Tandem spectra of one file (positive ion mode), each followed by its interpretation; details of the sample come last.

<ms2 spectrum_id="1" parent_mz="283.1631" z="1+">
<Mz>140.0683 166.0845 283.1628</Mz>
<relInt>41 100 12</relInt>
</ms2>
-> Best ion formula, uncertain: C12H24N2NaO4+. Class: Carboxylic acids and derivatives. (p = 0.72). tR 0.6 min.
Fragment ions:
m/z 283.1628 C12H24N2NaO4+ (precursor)
m/z 166.0845 C7H13NNaO2+ loss of C5H11NO2
m/z 140.0683 C5H11NNaO2+ loss of C7H13NO2

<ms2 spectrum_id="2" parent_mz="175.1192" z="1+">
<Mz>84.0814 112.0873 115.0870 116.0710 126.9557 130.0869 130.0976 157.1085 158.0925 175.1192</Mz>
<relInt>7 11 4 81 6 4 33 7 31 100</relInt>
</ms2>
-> [M+H]+ of C6H14N4O2, probably Arginine, NC(N)=NCCCC(N)C(=O)O. Class: Carboxylic acids and derivatives. (p = 0.88). tR 0.6 min.
Fragment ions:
m/z 175.1192 C6H15N4O2+ (precursor)
m/z 158.0925 C6H12N3O2+ loss of NH3
m/z 157.1085 C6H13N4O+ loss of H2O
m/z 130.0976 C5H12N3O+ loss of CH3NO
m/z 116.0710 C5H10NO2+ loss of CH5N3
m/z 115.0870 C5H11N2O+ loss of CH4N2O
m/z 112.0873 C5H10N3+ loss of CH5NO2
m/z 84.0814 C5H10N+ loss of CH5N3O2
Possible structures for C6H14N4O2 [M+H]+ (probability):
Arginine, NC(N)=NCCCC(N)C(=O)O 0.88
something else 0.12

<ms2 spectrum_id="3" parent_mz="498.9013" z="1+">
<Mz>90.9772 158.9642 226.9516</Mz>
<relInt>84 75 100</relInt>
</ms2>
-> Reads as salt cluster ion (C7H3O10F6Na6+). (p = 0.96). tR 0.6 min.

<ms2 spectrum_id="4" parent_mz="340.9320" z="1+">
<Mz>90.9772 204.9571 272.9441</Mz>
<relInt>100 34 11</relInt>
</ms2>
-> Reads as inorganic or metal-containing ion. (p = 0.80). tR 0.6 min.

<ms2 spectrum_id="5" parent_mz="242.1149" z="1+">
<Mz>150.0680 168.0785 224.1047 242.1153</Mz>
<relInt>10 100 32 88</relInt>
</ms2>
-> Losses from the precursor: H2O to 224.1047. Candidate ion formulas, none certain: C8H21NO5P+, score 0.88. If right, neutral C8H20NO5P, [M+H]+. If C8H21NO5P+: main product ions: 224.1047 C8H19NO4P+, 168.0785 C5H15NO3P+. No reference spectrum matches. tR 0.6 min.

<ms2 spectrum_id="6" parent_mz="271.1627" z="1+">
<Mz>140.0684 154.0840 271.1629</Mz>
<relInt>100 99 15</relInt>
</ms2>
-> C11H24N2NaO4+; most likely C11H24N2O4 as [M+Na]+. No structure assigned. This ion alone may not settle the call. (p = 0.76). tR 0.6 min.
Fragment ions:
m/z 271.1629 C11H24N2NaO4+ (precursor)
m/z 154.0840 C6H13NNaO2+ loss of C5H11NO2
m/z 140.0684 C5H11NNaO2+ loss of C6H13NO2

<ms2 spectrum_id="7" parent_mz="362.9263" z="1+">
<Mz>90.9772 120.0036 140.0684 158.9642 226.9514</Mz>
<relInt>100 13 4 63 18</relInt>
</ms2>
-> Reads as salt cluster ion (C5H5O10Na6+). (p = 0.94). tR 0.6 min.

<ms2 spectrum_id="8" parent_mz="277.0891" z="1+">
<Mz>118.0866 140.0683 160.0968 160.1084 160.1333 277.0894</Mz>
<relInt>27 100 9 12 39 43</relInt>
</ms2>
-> Best ion formula, uncertain: C9H18NaO8+. This ion alone may not settle the call. Some main peaks are unassigned, so the spectrum may be mixed. tR 0.6 min.

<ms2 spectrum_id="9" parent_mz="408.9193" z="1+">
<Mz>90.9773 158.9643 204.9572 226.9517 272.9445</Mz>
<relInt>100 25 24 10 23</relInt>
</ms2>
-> Reads as inorganic or metal-containing ion. (p = 0.80). tR 0.6 min.

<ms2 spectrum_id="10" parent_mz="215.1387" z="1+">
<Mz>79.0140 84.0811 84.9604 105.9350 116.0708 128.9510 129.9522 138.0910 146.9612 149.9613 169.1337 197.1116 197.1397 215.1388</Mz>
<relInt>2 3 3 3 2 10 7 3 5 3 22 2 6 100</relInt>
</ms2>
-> Best ion formula, uncertain: C10H19N2O3+. A better scan would help confirm this. tR 0.8 min.

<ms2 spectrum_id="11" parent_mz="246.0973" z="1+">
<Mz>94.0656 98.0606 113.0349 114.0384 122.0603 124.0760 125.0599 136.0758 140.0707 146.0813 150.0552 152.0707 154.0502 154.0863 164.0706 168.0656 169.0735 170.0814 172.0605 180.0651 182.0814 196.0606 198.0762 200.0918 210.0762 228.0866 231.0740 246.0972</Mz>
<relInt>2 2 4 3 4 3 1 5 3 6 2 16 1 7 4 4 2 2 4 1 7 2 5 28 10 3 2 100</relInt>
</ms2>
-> Tentatively Mycosporine glycine, COC1=C(NCC(=O)O)CC(O)(CO)CC1=O (C10H15NO6, [M+H]+). Class: Carboxylic acids and derivatives. (p = 0.53). tR 0.8 min.
Fragment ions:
m/z 246.0972 C10H16NO6+ (precursor)
m/z 228.0866 C10H14NO5+ loss of H2O
m/z 210.0762 C10H12NO4+ loss of 2 H2O
m/z 200.0918 C9H14NO4+ loss of CH2O2
m/z 198.0762 C9H12NO4+ loss of CH4O2
m/z 196.0606 C9H10NO4+ loss of CH6O2
m/z 182.0814 C9H12NO3+ loss of CH2O2 + H2O
m/z 180.0651 C9H10NO3+ loss of CH6O3
m/z 172.0605 C7H10NO4+ loss of C3H6O2
m/z 170.0814 C8H12NO3+ loss of C2H4O3
m/z 168.0656 C8H10NO3+ loss of C2H6O3
m/z 164.0706 C9H10NO2+ loss of CH6O4
m/z 154.0863 C8H12NO2+ loss of C2H4O4
m/z 154.0502 C7H8NO3+ loss of C3H8O3
m/z 152.0707 C8H10NO2+ loss of C2H6O4
m/z 150.0552 C8H8NO2+ loss of C2H8O4
m/z 146.0813 C6H12NO3+ loss of C4H4O3
m/z 140.0707 C7H10NO2+ loss of C3H6O4
m/z 136.0758 C8H10NO+ loss of C2H6O5
m/z 125.0599 C7H9O2+ loss of C3H7NO4
m/z 124.0760 C7H10NO+ loss of C3H6O5
m/z 122.0603 C7H8NO+ loss of C3H8O5
m/z 98.0606 C5H8NO+ loss of C5H8O5
m/z 94.0656 C6H8N+ loss of C4H8O6
Possible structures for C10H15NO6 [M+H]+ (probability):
Mycosporine glycine, COC1=C(NCC(=O)O)CC(O)(CO)CC1=O 0.53
something else 0.47

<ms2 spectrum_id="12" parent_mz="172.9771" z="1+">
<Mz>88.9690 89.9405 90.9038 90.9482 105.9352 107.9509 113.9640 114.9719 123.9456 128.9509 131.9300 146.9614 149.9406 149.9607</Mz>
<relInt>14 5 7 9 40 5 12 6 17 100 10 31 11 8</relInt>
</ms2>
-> Reads as inorganic or metal-containing ion. (p = 0.80). tR 0.8 min.

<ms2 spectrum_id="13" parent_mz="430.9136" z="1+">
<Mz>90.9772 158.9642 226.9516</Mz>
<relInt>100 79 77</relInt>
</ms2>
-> Reads as salt cluster ion (C6H6O12Na7+). (p = 0.84). tR 0.6 min.

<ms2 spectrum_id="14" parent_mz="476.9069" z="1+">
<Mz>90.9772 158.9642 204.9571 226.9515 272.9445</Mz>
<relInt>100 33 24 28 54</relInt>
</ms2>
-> Reads as inorganic or metal-containing ion. (p = 0.80). tR 0.6 min.

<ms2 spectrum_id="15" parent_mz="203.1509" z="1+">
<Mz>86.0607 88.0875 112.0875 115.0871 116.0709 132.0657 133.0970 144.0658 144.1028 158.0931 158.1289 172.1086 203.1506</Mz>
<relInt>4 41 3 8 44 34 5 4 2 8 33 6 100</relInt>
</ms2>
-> Tentatively Symmetric dimethylarginine, CN=C(NC)NCCCC(N)C(=O)O or a related isomer (C8H18N4O2, [M+H]+). Class: Carboxylic acids and derivatives. (p = 0.65). tR 0.6 min.
Fragment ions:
m/z 203.1506 C8H19N4O2+ (precursor)
m/z 172.1086 C7H14N3O2+ loss of CH5N
m/z 158.1289 C7H16N3O+ loss of CH3NO
m/z 158.0931 C6H12N3O2+ loss of C2H7N
m/z 144.1028 C7H14NO2+ loss of CH5N3
m/z 133.0970 C5H13N2O2+ loss of C3H6N2
m/z 116.0709 C5H10NO2+ loss of C3H9N3
m/z 115.0871 C5H11N2O+ loss of C3H8N2O
m/z 112.0875 C5H10N3+ loss of C3H9NO2
m/z 88.0875 C3H10N3+ loss of C5H9NO2
m/z 86.0607 C4H8NO+ loss of C4H11N3O
Possible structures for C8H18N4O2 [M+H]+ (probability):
Symmetric dimethylarginine, CN=C(NC)NCCCC(N)C(=O)O 0.50
N,N-dimethylarginine, [H]N=C(NCCCC(N)C(=O)O)N(C)C 0.12
something else 0.38

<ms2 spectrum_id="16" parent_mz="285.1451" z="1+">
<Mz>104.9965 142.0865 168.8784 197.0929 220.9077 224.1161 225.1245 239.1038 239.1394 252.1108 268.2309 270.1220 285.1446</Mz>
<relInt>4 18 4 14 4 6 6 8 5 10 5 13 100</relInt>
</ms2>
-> [M+H]+ of C13H20N2O5, probably Palythene, CC=CNC1=C(OC)C(=NCC(=O)O)CC(O)(CO)C1. Class: Carboxylic acids and derivatives. (p = 0.71). tR 0.8 min.
Fragment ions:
m/z 285.1446 C13H21N2O5+ (precursor)
m/z 270.1220 C12H18N2O5+•
m/z 252.1108 C12H16N2O4+•
m/z 239.1394 C12H19N2O3+ loss of CH2O2
m/z 239.1038 C11H15N2O4+ loss of C2H6O
m/z 225.1245 C11H17N2O3+ loss of C2H4O2
m/z 224.1161 C11H16N2O3+•
m/z 197.0929 C9H13N2O3+ loss of C4H8O2
m/z 142.0865 C7H12NO2+ loss of C6H9NO3
Possible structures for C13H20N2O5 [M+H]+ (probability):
Palythene, CC=CNC1=C(OC)C(=NCC(=O)O)CC(O)(CO)C1 0.71
something else 0.29

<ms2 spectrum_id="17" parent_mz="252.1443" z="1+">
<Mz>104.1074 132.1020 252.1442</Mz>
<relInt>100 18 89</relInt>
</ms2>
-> C10H22NO6+; most likely C10H22NO6 as [M]+. No structure assigned. (p = 0.80). tR 0.6 min.
Fragment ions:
m/z 252.1442 C10H22NO6+ (precursor)
m/z 132.1020 C6H14NO2+ loss of C4H8O4
m/z 104.1074 C5H14NO+ loss of C5H8O5
Possible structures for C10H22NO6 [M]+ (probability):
C[N+](C)(C)CCOC(=O)C(O)C(O)C(O)CO (in silico) 0.20
something else 0.80

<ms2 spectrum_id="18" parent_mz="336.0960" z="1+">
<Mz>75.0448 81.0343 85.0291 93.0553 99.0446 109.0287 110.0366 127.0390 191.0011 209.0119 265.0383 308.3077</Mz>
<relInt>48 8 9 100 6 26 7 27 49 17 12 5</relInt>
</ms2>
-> Tentatively O=S(=O)(O)CC1OC(OCC(O)CO)C(O)C(O)C1O or a related isomer (C9H18O10S, [M+NH4]+). Class: Glycerolipids. (p = 0.68). tR 0.7 min.
Fragment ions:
m/z 265.0383 C9H13O7S+ loss of H9NO3
m/z 209.0119 C6H9O6S+ loss of C3H13NO4
m/z 191.0011 C6H7O5S+ loss of C3H15NO5
m/z 127.0390 C6H7O3+
m/z 109.0287 C6H5O2+
m/z 99.0446 C5H7O2+
m/z 93.0553 C3H9O3+
m/z 85.0291 C4H5O2+
m/z 81.0343 C5H5O+
m/z 75.0448 C3H7O2+
Possible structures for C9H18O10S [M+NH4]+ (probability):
O=S(=O)(O)CC1OC(OCC(O)CO)C(O)C(O)C1O 0.68
O=S(=O)(O)CC1OC(OC(CO)CO)C(O)C(O)C1O 0.09
something else 0.23

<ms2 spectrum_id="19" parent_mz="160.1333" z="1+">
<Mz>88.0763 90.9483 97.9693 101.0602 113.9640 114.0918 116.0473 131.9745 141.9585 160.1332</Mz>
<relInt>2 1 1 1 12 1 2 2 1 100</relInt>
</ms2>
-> Best ion formula, uncertain: C8H18NO2+. tR 0.7 min.

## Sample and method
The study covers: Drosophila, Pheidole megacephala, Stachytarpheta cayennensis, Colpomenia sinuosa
Acquired on: Q Exactive
Preparation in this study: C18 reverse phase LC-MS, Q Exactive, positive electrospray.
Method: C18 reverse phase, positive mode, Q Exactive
Extract: methanol-water (4:1)
Material: insect
Latitude and longitude as deposited: 21.64 N, 158.07 W
Data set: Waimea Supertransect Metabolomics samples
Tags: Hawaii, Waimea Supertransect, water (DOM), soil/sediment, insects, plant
